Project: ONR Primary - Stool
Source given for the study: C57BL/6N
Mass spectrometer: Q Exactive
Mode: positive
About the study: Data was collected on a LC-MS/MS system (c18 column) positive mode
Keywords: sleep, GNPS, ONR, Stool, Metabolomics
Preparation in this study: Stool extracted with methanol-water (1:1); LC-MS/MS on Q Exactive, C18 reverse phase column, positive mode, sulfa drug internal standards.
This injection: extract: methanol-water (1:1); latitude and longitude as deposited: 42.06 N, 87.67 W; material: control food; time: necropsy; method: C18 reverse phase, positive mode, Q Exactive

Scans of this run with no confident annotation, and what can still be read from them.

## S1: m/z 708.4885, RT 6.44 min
57.0703:49[C4H9+ from *C(C)(C)C] 87.0440:24[C4H7O2+] 89.0597:100[C4H9O2+ from *CCOCCO] 121.0648:16[C8H9O+] 133.0858:59[C6H13O3+ from *CCOCCOCCO] 147.0799:11[C10H11O+] 165.0905:11[C10H13O2+] 177.1123:18[C8H17O4+ from *CCOCCOCCOCCO] 233.1897:23[C16H25O+ from *CCOc1ccc(C(C)(C)CC(C)(C)C)cc1] 277.2156:23[C18H29O2+ from *CCOCCOc1ccc(C(C)(C)CC(C)(C)C)cc1]
Identity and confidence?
[M+NH4]+ of C36H66O12, probably Octoxynol-11, CC(C)(C)CC(C)(C)c1ccc(OCCOCCOCCOCCOCCOCCOCCOCCOCCOCCOCCO)cc1.
Chance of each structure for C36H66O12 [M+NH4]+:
Octoxynol-11, CC(C)(C)CC(C)(C)c1ccc(OCCOCCOCCOCCOCCOCCOCCOCCOCCOCCOCCO)cc1 (76%)
CCCCCCCCc1ccc(OCCOCCOCCOCCOCCOCCOCCOCCOCCOCCOCCO)cc1 (3%)
something else (21%)

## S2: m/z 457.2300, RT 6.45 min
67.0544:11[C5H7+] 81.0700:24[C6H9+] 95.0854:17[C7H11+] 120.9660:27 195.0030:23[C3H9NaO6P+] 337.2734:39 359.2549:9[C21H36NaO3+ (H3PO4 lost)] 377.2649:12[C21H38NaO4+ (HPO3 lost)] 439.2205:15[C21H37NaO6P+ (H2O lost)] 457.2305:100[precursor]
Best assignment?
Ion formula C21H39NaO7P+; adduct and structure open. Class: Glycerophospholipids.

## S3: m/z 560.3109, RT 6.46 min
86.0964:18[C5H12N+] 89.0598:12 104.1069:100[C5H14NO+] 501.2369:10[C23H43KO7P+ (C3H9N lost)]
Identity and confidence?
Probably LPC 18:1, C26H52NO7P, as [M+K]+.

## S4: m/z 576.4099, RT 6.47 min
57.0703:52[C4H9+] 87.0441:14[C4H7O2+] 89.0597:100[C4H9O2+] 121.0647:36[C8H9O+] 133.0858:62[C6H13O3+] 147.0801:11[C10H11O+] 165.0910:15[C10H13O2+] 177.1123:18[C8H17O4+] 233.1899:25[C16H25O+] 277.2158:37[C18H29O2+]
Which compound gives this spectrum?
[M+NH4]+ of C30H54O9; best candidate, uncertain: Anapoe-X-114, CC(C)(C)CC(C)(C)c1ccc(OCCOCCOCCOCCOCCOCCOCCOCCO)cc1.
Chance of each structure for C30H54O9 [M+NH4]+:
Anapoe-X-114, CC(C)(C)CC(C)(C)c1ccc(OCCOCCOCCOCCOCCOCCOCCOCCO)cc1 (54%)
CCCCCCCCc1ccc(OCCOCCOCCOCCOCCOCCOCCOCCO)cc1 (11%)
something else (35%)

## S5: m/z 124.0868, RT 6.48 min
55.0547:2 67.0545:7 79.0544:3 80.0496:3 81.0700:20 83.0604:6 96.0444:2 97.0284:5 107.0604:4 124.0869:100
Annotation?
Ion formula C6H10N3+; adduct and structure open.

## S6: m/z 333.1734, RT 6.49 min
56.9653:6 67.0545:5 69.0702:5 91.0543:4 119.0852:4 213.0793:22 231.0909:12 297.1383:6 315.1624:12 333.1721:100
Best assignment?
Neutral losses: H2O to 315.1624. Low-mass fragments fit 119.0852 C9H11+, 91.0543 C7H7+, 69.0702 C5H9+, 67.0545 C5H7+. No formula scored well. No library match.

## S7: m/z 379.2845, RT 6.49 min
69.0702:34[C5H9+] 88.0393:76 93.0698:18[C7H9+] 95.0855:14[C7H11+] 101.0960:21[C6H13O+] 107.0853:23[C8H11+] 177.1272:18[C12H17O+] 209.1532:19[C13H21O2+] 347.2577:100[C22H35O3+ (CH4O lost)] 379.2889:19
Best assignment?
Tentative composition C23H39O4+. This scan alone may not settle the call.

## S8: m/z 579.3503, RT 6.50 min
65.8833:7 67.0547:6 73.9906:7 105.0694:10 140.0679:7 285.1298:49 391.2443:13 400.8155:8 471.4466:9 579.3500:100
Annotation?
Low-mass fragments fit 105.0694 C8H9+, 67.0547 C5H7+. No formula scored well. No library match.
